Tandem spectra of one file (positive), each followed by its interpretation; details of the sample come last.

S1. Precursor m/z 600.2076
70.0655 | 100 / 71.0686 | 6 / 72.0812 | 18 / 84.0448 | 5 / 84.0810 | 20 / 86.0967 | 58 / 87.9023 | 4 / 95.0492 | 6 = C6H7O+ / 116.0707 | 8 / 120.0807 | 22 / 136.0760 | 23 / 137.0602 | 7 = C8H9O2+ / 149.0600 | 8 = C9H9O2+ / 159.0927 | 6 / 161.0594 | 9 = C10H9O2+ / 164.0739 | 8 / 167.0696 | 5 = C9H11O3+ / 177.0547 | 5 = C10H9O3+ / 195.0655 | 10 = C10H11O4+ / 199.1810 | 18 / 203.0712 | 5 = C12H11O3+ / 219.1496 | 5 / 227.1754 | 21 / 229.1565 | 5 / 261.1270 | 75 = C19H17O+ / 262.1294 | 7 / 274.0336 | 4 = C13H8NO6+ / 278.0432 | 6 / 301.1071 | 21 = C17H17O5+ / 309.1815 | 10 / 329.1020 | 9 = C18H17O6+ / 448.9644 | 5 / 533.3130 | 5 / 553.1802 | 6
Result: Ion formula probably C30H34NO12+. A better scan would help confirm this. (p = 0.86). It comes off at 206 s.

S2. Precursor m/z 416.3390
55.0548 | 2 = C4H7+ / 59.0735 | 1 / 60.0813 | 6 = C3H10N+ / 67.0546 | 2 = C5H7+ / 69.0702 | 1 / 70.0654 | 2 = C4H8N+ / 71.0859 | 4 = C5H11+ / 72.0812 | 2 = C4H10N+ / 73.0287 | 1 = C3H5O2+ / 79.0545 | 2 = C6H7+ / 81.0701 | 2 = C6H9+ / 83.0857 | 2 = C6H11+ / 84.0810 | 1 / 86.0604 | 2 = C4H8NO+ / 86.0965 | 2 = C5H12N+ / 87.0441 | 1 / 88.0758 | 1 / 89.0598 | 1 / 95.0855 | 1 / 97.1012 | 3 = C7H13+ / 99.0803 | 2 = C6H11O+ / 102.0914 | 32 = C5H12NO+ / 103.0947 | 1 / 104.1070 | 6 = C5H14NO+ / 107.0856 | 1 / 109.1013 | 1 = C8H13+ / 125.0962 | 3 = C8H13O+ / 167.0707 | 3 = C9H11O3+ / 181.0493 | 2 / 191.0704 | 2 / 232.0968 | 1 / 257.1858 | 2 / 292.1176 | 5 / 363.3011 | 1 / 397.2574 | 1 / 416.3373 | 100 = precursor
Result: Ion formula probably C23H46NO5+. A better scan would help confirm this. (p = 0.72). It comes off at 206 s.

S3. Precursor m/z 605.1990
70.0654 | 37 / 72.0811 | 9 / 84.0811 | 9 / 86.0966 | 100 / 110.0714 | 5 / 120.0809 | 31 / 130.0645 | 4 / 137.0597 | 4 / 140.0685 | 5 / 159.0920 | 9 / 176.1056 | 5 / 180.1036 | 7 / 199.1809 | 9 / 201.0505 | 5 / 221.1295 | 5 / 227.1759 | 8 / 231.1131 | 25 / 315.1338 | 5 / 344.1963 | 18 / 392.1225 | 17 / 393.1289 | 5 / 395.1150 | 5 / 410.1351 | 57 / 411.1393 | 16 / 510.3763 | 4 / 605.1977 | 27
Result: Small ions: 86.0966 C5H12N+, 84.0811 C5H10N+, 72.0811 C4H10N+, 70.0654 C4H8N+. Often a marker: 86.0966 (leucine or isoleucine immonium), 70.0654 (proline immonium); isomers are possible. It comes off at 207 s.

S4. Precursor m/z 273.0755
95.0493 | 17 = C6H7O+ / 95.0855 | 2 / 107.0492 | 29 = C7H7O+ / 108.0526 | 2 / 121.0285 | 2 / 121.0647 | 1 / 123.0441 | 94 = C7H7O2+ / 124.0475 | 8 / 151.0391 | 30 = C8H7O3+ / 152.0424 | 3 / 153.0186 | 12 = C7H5O4+ / 179.0340 | 50 = C9H7O4+ / 180.0374 | 5 / 199.0761 | 2 / 225.0548 | 2 / 227.0706 | 17 = C14H11O3+ / 228.0747 | 3 / 232.9284 | 1 / 245.0822 | 4 / 255.0652 | 26 = C15H11O4+ / 256.0685 | 5 / 273.0756 | 100 = precursor
Result: [M+H]+ of C15H12O5; best candidate, uncertain: BIDD:ER0071, O=C1c2c(O)cc(O)cc2OCC1c1ccc(O)cc1. (p = 0.53). It comes off at 207 s.
Ranked candidates for C15H12O5 [M+H]+: BIDD:ER0071, O=C1c2c(O)cc(O)cc2OCC1c1ccc(O)cc1, p=0.53; 6-Hydroxydihydrodaidzein, O=C1c2cc(O)c(O)cc2OCC1c1ccc(O)cc1, p=0.18; 8-Hydroxydihydrodaidzein, O=C1c2ccc(O)c(O)c2OCC1c1ccc(O)cc1, p=0.05; 7,8-dihydroxy-3-(4-hydroxyphenyl)-3,4-dihydrochromen-2-one, O=C1Oc2c(ccc(O)c2O)CC1c1ccc(O)cc1, p=0.04; not listed, p=0.20

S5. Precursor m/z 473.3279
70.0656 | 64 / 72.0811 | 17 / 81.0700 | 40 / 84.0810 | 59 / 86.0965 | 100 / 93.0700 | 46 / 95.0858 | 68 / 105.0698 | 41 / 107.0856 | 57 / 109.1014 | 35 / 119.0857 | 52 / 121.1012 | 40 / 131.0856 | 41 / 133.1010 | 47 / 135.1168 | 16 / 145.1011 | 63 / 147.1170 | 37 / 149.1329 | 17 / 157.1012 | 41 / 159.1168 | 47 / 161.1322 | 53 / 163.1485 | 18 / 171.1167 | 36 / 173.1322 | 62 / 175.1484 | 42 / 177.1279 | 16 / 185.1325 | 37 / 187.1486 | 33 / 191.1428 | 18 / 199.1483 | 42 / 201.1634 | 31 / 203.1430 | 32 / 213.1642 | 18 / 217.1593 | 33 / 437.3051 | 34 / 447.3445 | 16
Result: Mass differences fit 2 H2O to 437.3051. Small ions: 173.1322 C13H17+, 171.1167 C13H15+, 163.1485 C12H19+, 161.1322 C12H17+, 159.1168 C12H15+, 157.1012 C12H13+, 149.1329 C11H17+, 147.1170 C11H15+, 145.1011 C11H13+, 135.1168 C10H15+, 133.1010 C10H13+, 131.0856 C10H11+, 121.1012 C9H13+, 119.0857 C9H11+, 109.1014 C8H13+, 107.0856 C8H11+, 105.0698 C8H9+, 95.0858 C7H11+, 93.0700 C7H9+, 86.0965 C5H12N+, 84.0810 C5H10N+, 81.0700 C6H9+, 72.0811 C4H10N+, 70.0656 C4H8N+. Often a marker: 86.0965 (leucine or isoleucine immonium), 84.0810 (lysine or pipecolate immonium), 70.0656 (proline immonium); isomers are possible. It comes off at 208 s.

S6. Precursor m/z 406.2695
69.0703 | 3 / 70.0655 | 10 = C4H8N+ / 72.0811 | 24 = C4H10N+ / 81.0699 | 8 = C6H9+ / 84.0809 | 7 = C5H10N+ / 85.0652 | 3 / 86.0966 | 95 = C5H12N+ / 93.0698 | 7 = C7H9+ / 95.0855 | 8 = C7H11+ / 107.0856 | 7 = C8H11+ / 109.1013 | 6 = C8H13+ / 119.0855 | 7 = C9H11+ / 120.0808 | 100 / 121.0845 | 6 / 121.1011 | 6 = C9H13+ / 145.1014 | 7 = C11H13+ / 146.1175 | 30 = C7H16NO2+ / 147.1174 | 8 = C11H15+ / 161.1322 | 3 / 209.1326 | 4 / 211.1480 | 3 / 213.1636 | 3 / 227.1429 | 6 = C16H19O+ / 233.1651 | 67 = C14H21N2O+ / 234.1684 | 9 / 261.1597 | 18 = C15H21N2O2+ / 293.1856 | 9 = C16H25N2O3+ / 325.2525 | 9 / 333.2206 | 7 / 343.2634 | 9 / 351.2326 | 9 / 353.2492 | 21 / 369.2427 | 9 / 371.2590 | 12 = C22H33N3O2+• / 387.2529 | 9 / 389.2713 | 8
Result: C22H36N3O4+; most likely C22H35N3O4 as [M+H]+. No structure assigned. (p = 0.80). It comes off at 208 s.

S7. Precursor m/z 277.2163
55.0548 | 9 = C4H7+ / 67.0546 | 27 = C5H7+ / 69.0701 | 16 = C5H9+ / 71.0858 | 7 = C5H11+ / 72.0810 | 18 / 79.0547 | 17 = C6H7+ / 81.0702 | 29 = C6H9+ / 84.0810 | 6 / 85.0653 | 5 = C5H9O+ / 86.0967 | 7 / 91.0543 | 20 = C7H7+ / 93.0700 | 48 = C7H9+ / 95.0857 | 30 = C7H11+ / 97.0650 | 6 = C6H9O+ / 105.0186 | 5 / 105.0701 | 17 = C8H9+ / 107.0856 | 34 = C8H11+ / 108.0893 | 6 / 109.0647 | 6 = C7H9O+ / 109.1013 | 10 = C8H13+ / 115.0388 | 5 / 119.0855 | 18 = C9H11+ / 121.1013 | 52 = C9H13+ / 133.0496 | 17 / 133.1012 | 18 = C10H13+ / 135.1169 | 31 = C10H15+ / 145.1018 | 6 = C11H13+ / 149.1332 | 20 = C11H17+ / 151.1118 | 7 = C10H15O+ / 157.0499 | 100 / 161.1326 | 10 = C12H17+ / 171.1168 | 8 / 212.0691 | 6 / 235.1692 | 27 = C15H23O2+ / 259.2051 | 7 = C18H27O+ / 277.2162 | 81 = precursor
Result: Ion formula C18H29O2+; adduct and structure open. (p = 1.00). It comes off at 208 s.

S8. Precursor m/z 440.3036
67.0546 | 9 = C5H7+ / 69.0702 | 7 = C5H9+ / 70.0655 | 26 / 81.0702 | 7 = C6H9+ / 83.0860 | 5 = C6H11+ / 84.0810 | 39 / 86.0966 | 71 / 93.0700 | 9 = C7H9+ / 95.0491 | 8 = C6H7O+ / 95.0857 | 14 = C7H11+ / 99.0804 | 8 = C6H11O+ / 107.0859 | 5 = C8H11+ / 109.1010 | 7 = C8H13+ / 119.0853 | 6 = C9H11+ / 120.0809 | 43 / 130.0859 | 6 / 131.0495 | 28 = C9H7O+ / 131.0853 | 6 = C10H11+ / 133.1009 | 9 = C10H13+ / 135.1171 | 5 = C10H15+ / 142.0261 | 5 / 145.1017 | 8 = C11H13+ / 146.1185 | 14 / 151.1122 | 36 = C10H15O+ / 157.1013 | 8 = C12H13+ / 161.0604 | 6 = C10H9O2+ / 177.1279 | 6 = C12H17O+ / 189.1634 | 6 = C14H21+ / 209.1327 | 7 = C16H17+ / 233.1649 | 5 / 293.2113 | 100 = C18H29O3+ / 294.2141 | 10 / 333.2211 | 8 / 351.2322 | 26 = C24H31O2+ / 369.2423 | 20 = C24H33O3+ / 387.2528 | 14 = C24H35O4+
Result: Ion formula probably C24H42NO6+. A better scan would help confirm this. (p = 0.70). It comes off at 209 s.

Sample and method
Sample origin: Mus musculus
MS platform: Q Exactive
Preparation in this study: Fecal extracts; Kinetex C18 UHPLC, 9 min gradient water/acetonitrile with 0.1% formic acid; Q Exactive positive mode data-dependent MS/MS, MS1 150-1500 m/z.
Strain: C57BL/6N
Method: C18 UHPLC, Q Exactive, positive mode
Material: feces
Data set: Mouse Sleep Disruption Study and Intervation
Tags: Sleep Disruption
Repository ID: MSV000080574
